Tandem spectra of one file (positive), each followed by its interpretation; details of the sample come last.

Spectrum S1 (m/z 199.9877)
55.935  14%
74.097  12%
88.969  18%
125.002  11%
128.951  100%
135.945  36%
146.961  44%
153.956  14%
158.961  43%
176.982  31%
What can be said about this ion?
Reads as inorganic or metal-containing ion. It comes off at 3.8 min.

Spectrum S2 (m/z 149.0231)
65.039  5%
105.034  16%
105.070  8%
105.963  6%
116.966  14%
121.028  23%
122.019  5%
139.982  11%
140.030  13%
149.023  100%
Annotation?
Losses from the precursor: CO to 121.028, CO2 to 105.034. Fragments: 121.028 C7H5O2+, 105.034 C7H5O+, 65.039 C5H5+. Ion formula C8H5O3+; adduct and structure open. It comes off at 3.8 min.

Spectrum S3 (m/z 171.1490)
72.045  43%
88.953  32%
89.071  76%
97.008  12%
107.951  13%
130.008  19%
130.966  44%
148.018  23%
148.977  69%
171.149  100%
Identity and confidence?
Fragments: 89.071 C3H9N2O+, 72.045 C3H6NO+. [M+H]+ of C9H18N2O; best candidate, uncertain: 3-Cyclohexyl-1,1-dimethylurea, CN(C)C(=O)NC1CCCCC1. It comes off at 3.8 min.

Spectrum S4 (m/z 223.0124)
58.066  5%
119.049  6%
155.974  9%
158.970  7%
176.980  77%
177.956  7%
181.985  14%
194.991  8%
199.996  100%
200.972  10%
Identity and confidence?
Reads as inorganic or metal-containing ion. This scan alone may not settle the call. It comes off at 3.9 min.

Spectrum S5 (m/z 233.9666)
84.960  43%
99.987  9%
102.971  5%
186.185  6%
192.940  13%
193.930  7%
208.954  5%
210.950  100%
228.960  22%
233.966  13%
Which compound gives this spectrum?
Reads as inorganic or metal-containing ion. It comes off at 3.9 min.

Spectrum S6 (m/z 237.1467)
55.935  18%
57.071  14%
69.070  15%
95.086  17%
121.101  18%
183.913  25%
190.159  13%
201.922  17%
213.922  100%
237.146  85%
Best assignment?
Assigned ions: 121.101 C9H13+, 95.086 C7H11+. Ion formula probably C12H22NaO3+. It comes off at 3.9 min.

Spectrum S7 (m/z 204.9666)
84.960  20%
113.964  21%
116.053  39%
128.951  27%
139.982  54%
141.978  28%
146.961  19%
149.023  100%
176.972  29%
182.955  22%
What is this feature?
Losses from the precursor: CO to 176.972. Formula: undetermined. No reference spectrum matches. It comes off at 3.9 min.

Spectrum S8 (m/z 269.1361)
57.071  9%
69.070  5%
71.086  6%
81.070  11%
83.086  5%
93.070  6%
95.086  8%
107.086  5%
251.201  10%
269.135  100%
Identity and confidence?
Ion C12H22NaO5+, likely [M+Na]+ of C12H22O5; structure open. Another ion of the same compound would help confirm this. It comes off at 3.9 min.

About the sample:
MS platform: Q Exactive
Run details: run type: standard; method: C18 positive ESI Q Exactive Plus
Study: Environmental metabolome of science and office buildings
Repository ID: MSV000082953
